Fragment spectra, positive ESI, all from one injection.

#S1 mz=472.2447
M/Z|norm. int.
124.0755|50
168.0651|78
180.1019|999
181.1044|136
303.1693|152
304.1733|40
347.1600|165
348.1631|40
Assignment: Formula candidates: C25H34N3O6+, score 0.13. Retention 5.3 min.

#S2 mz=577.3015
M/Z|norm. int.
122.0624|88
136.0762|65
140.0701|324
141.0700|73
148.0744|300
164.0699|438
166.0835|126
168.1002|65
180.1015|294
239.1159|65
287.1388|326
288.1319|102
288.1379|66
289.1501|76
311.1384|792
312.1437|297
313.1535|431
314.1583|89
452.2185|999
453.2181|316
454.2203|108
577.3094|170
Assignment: Fragments with one fitting formula: 141.0700 C11H9+, 136.0762 C8H10NO+. Retention 5.3 min.

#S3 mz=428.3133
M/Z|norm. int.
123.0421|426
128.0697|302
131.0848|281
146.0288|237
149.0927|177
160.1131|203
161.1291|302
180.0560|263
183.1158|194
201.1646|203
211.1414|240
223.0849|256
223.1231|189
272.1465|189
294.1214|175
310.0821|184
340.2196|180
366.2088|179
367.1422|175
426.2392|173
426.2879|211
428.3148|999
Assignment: Best ion formula, uncertain: C27H42NO3+. This ion alone may not settle the call. Much of the strong signal is not assigned to this ion. Retention 5.6 min.

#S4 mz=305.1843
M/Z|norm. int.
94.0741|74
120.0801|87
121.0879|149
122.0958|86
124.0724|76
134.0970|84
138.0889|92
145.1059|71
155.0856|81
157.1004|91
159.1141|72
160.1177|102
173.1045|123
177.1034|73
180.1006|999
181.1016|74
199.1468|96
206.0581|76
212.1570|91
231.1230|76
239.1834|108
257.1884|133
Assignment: Formula candidates: C17H25N2O3+, score 0.13. Fragments with one fitting formula: 157.1004 C12H13+, 155.0856 C12H11+, 134.0970 C9H12N+, 122.0958 C8H12N+, 120.0801 C8H10N+. Retention 5.4 min.

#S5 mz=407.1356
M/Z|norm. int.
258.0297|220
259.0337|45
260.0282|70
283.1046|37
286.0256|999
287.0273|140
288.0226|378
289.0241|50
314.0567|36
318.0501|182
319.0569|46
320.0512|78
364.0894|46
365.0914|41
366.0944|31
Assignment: [M+H]+ of C20H23ClN2O5, probably Amlodipine metabolite M9, CCOC(=O)c1c(COCCN)nc(C)c(C(=O)OC)c1-c1ccccc1Cl. Much of the strong signal is not assigned to this ion. Retention 5.4 min.

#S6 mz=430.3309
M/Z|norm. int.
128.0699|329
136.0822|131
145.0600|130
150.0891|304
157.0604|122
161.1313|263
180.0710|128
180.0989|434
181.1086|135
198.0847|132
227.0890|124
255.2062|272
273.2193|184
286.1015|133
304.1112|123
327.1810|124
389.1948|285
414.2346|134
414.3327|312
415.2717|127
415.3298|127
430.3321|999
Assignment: Best ion formula, uncertain: C27H44NO3+. Much of the strong signal is not assigned to this ion. Retention 5.4 min.

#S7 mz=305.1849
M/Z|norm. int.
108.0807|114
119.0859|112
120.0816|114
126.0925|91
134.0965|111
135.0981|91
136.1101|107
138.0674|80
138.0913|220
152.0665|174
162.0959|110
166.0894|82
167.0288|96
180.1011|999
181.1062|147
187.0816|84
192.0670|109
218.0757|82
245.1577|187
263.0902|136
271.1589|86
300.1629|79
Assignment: Formula candidates: C17H25N2O3+, score 0.17. Fragments with one fitting formula: 134.0965 C9H12N+, 120.0816 C8H10N+, 119.0859 C9H11+, 108.0807 C7H10N+. Retention 5.3 min.

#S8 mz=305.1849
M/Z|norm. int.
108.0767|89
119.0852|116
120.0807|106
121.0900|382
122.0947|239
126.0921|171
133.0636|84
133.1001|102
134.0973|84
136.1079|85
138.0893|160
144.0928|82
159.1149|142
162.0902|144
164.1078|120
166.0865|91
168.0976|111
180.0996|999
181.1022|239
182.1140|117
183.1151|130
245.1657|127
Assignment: Fragments with one fitting formula: 164.1078 C10H14NO+, 134.0973 C9H12N+, 126.0921 C7H12NO+, 120.0807 C8H10N+, 119.0852 C9H11+. Retention 5.5 min.

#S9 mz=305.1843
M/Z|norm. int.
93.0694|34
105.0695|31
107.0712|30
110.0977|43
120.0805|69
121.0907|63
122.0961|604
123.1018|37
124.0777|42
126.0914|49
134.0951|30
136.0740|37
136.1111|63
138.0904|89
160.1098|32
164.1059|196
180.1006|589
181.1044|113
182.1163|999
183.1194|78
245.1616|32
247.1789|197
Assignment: Formula candidates: C17H25N2O3+, score 0.14. Fragments with one fitting formula: 122.0961 C8H12N+, 120.0805 C8H10N+. Retention 5.7 min.

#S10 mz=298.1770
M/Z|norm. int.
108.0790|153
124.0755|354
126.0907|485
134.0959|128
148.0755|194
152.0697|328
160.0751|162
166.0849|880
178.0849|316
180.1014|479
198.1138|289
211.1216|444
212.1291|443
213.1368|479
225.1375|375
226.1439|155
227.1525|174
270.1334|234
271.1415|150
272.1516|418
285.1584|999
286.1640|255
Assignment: Fragments with one fitting formula: 134.0959 C9H12N+. Retention 5.4 min.

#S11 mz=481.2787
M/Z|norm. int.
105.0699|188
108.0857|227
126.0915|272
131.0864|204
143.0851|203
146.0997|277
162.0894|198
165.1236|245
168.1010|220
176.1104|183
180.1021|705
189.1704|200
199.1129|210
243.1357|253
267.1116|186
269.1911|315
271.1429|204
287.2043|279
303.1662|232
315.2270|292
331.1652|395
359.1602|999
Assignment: Fragments with one fitting formula: 143.0851 C11H11+, 131.0864 C10H11+, 105.0699 C8H9+. Retention 5.7 min.

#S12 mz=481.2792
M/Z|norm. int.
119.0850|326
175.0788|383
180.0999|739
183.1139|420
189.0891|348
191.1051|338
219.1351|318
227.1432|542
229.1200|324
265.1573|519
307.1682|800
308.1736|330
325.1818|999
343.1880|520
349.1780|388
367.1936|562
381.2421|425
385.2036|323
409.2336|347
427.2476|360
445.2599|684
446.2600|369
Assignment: Best ion formula, uncertain: C26H41O8+. A better scan would help confirm this. Retention 5.3 min.

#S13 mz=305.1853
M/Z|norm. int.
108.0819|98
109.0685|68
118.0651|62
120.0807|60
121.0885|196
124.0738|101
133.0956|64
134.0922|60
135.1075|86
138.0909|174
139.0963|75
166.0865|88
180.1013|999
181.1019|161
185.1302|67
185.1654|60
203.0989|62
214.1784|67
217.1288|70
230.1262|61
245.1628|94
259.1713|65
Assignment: Formula candidates: C17H25N2O3+, score 0.37. Fragments with one fitting formula: 133.0956 C5H13N2O2+, 120.0807 C8H10N+, 118.0651 C8H8N+. Retention 5.2 min.

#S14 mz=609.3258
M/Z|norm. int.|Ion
124.0752|33|
164.0708|37|
168.1000|38|
180.1005|999|C10H14NO2+
181.1027|135|
182.0783|32|
257.1670|34|
287.1382|41|C16H19N2O3+
299.1775|41|C23H23+
301.1543|57|C17H21N2O3+
303.1684|527|C17H23N2O3+
304.1701|109|
315.1306|84|
317.1471|340|
318.1503|68|
468.2432|38|
482.2275|40|
484.2474|71|C31H34NO4+
609.3304|40|C33H45N4O7+ (precursor)
Assignment: C33H45N4O7+; most likely C33H44N4O7 as [M+H]+. No structure assigned. Retention 5.7 min.
Candidates for C33H44N4O7 [M+H]+, with the chance of each: CCC1=C(C)C(Cc2[nH]c(Cc3[nH]c(CC4NC(=O)C(C)=C4CCO)c(C)c3CCC(=O)O)c(CCC(=O)O)c2C)NC1=O 30% | CC=C1C(=O)NC(Cc2[nH]c(Cc3[nH]c(=CC4NC(=O)C(C)C4CC)c(=CO)c3CCC(=O)O)c(CCC(=O)O)c2C)C1C 4% | CCC1C(=O)NC(Cc2[nH]c(Cc3[nH]c(C=C4NC(=O)C(C)C4CC)c(C)c3CCC(=O)O)c(CCC(=O)O)c2C)C1=CO 4% | something else 62%

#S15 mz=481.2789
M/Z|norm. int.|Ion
159.1151|489|C12H15+
161.1312|464|C12H17+
171.1161|437|C13H15+
173.1312|806|C13H17+
185.1319|427|C14H17+
187.1464|741|C14H19+
197.1326|633|C15H17+
201.1252|502|
225.1274|449|C16H17O+
233.1519|577|C15H21O2+
243.1356|688|C16H19O2+
259.1685|424|C17H23O2+
297.2190|431|C21H29O+
303.1586|488|C18H23O4+
309.1819|730|
315.2304|999|C21H31O2+
323.2014|517|
327.1947|515|
339.2298|468|C23H31O2+
357.2410|492|C23H33O3+
369.2048|540|C23H29O4+
375.2527|619|C23H35O4+
Assignment: Best ion formula, uncertain: C26H41O8+. Retention 5.4 min.

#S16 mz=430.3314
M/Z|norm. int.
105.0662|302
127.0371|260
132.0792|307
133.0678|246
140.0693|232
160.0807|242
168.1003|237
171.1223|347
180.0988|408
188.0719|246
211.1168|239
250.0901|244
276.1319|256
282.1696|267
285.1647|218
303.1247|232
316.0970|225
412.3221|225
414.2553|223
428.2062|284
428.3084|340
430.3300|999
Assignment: Best ion formula, uncertain: C27H44NO3+. A better scan would help confirm this. Much of the strong signal is not assigned to this ion. Retention 5.3 min.

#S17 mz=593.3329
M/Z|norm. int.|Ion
180.1003|32|
343.1647|514|C19H23N2O4+
344.1723|999|
345.1769|350|
346.1802|58|
466.2328|32|
468.2490|341|
469.2546|244|C28H37O6+
470.2618|132|C26H36N3O5+
471.2645|38|
591.3156|55|
593.3331|395|C33H45N4O6+ (precursor)
Assignment: C33H45N4O6+; most likely C33H44N4O6 as [M+H]+. No structure assigned. Class: Tetrapyrroles and derivatives. Retention 5.3 min.
Candidates for C33H44N4O6 [M+H]+, with the chance of each: CCC1=C(C)C(=O)NC1CC1=NC(=Cc2[nH]c(CC3NC(=O)C(CC)C3C)c(C)c2CCC(=O)O)C(CCC(=O)O)=C1C (in silico) 12% | CCC=C(C)C(Cc1[nH]c(C=C2N=C(CC3NC(=O)C(C)=C3CC)C(C)=C2CCC(=O)O)c(CCC(=O)O)c1C)NC=O 4% | something else 84%

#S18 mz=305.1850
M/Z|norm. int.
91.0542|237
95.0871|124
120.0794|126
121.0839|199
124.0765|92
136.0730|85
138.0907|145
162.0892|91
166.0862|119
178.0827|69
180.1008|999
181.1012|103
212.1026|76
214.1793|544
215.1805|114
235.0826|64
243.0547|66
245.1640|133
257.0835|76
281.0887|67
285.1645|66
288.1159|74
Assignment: Formula candidates: C17H25N2O3+, score 0.21. Precursor loses C2H4O2 to 245.1640. Fragments with one fitting formula: 124.0765 C7H10NO+, 91.0542 C7H7+. Possible markers: 91.0542 (benzyl or tropylium). Retention 5.2 min.

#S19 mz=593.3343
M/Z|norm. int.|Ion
343.1653|419|C19H23N2O4+
344.1738|999|C22H22N3O+
345.1765|218|
468.2491|154|
469.2552|135|C28H37O6+
470.2607|55|
593.3345|310|C33H45N4O6+ (precursor)
Assignment: C33H45N4O6+; most likely C33H44N4O6 as [M+H]+. No structure assigned. Retention 5.3 min.
Candidates for C33H44N4O6 [M+H]+, with the chance of each: CCC1=C(C)C(Cc2[nH]c(C=C3N=C(CC4NC(=O)C(C)C4CC)C(C)=C3CCC(=O)O)c(CCC(=O)O)c2C)NC1=O (in silico) 16% | something else 84%

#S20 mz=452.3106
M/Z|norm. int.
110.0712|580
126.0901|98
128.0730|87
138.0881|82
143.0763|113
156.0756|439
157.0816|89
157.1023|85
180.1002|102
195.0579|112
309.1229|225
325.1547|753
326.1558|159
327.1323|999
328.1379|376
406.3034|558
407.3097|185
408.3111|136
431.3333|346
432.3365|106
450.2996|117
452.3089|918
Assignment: Ion formula C24H42N3O5+; adduct and structure open. A better scan would help confirm this. Much of the strong signal is not assigned to this ion. Retention 5.6 min.

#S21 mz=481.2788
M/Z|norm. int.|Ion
145.1003|392|C11H13+
159.1152|390|C12H15+
161.1318|383|C12H17+
171.1161|355|C13H15+
173.1318|423|C13H17+
187.1465|568|C14H19+
227.1422|375|C16H19O+
233.1513|468|C15H21O2+
243.1366|487|C16H19O2+
245.1511|318|C16H21O2+
297.2204|344|C21H29O+
303.1584|376|C18H23O4+
309.1830|635|
315.2297|999|C21H31O2+
327.1939|480|
339.2299|415|C23H31O2+
345.2049|365|C21H29O4+
351.1950|353|C23H27O3+
367.2248|331|C24H31O3+
369.2059|357|C23H29O4+
375.2513|471|C23H35O4+
385.2376|454|C24H33O4+ loss of C2H8O4
Assignment: Best ion formula, uncertain: C26H41O8+. Retention 5.4 min.

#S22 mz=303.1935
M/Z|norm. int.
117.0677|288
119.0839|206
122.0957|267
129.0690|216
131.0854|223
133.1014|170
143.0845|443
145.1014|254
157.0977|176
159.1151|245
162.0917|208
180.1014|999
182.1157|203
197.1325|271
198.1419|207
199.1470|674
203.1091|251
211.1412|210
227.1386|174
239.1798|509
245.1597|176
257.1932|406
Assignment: Best ion formula, uncertain: C19H27O3+. This spectrum alone may not be enough to confirm it. Much of the strong signal is not assigned to this ion. Retention 5.5 min.

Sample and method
Organisms in the study include: Homo sapiens, Rattus norvegicus
Acquired on: maXis
Preparation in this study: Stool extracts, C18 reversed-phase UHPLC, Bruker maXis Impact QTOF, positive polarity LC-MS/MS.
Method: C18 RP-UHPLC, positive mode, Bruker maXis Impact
Material: stool
Dataset: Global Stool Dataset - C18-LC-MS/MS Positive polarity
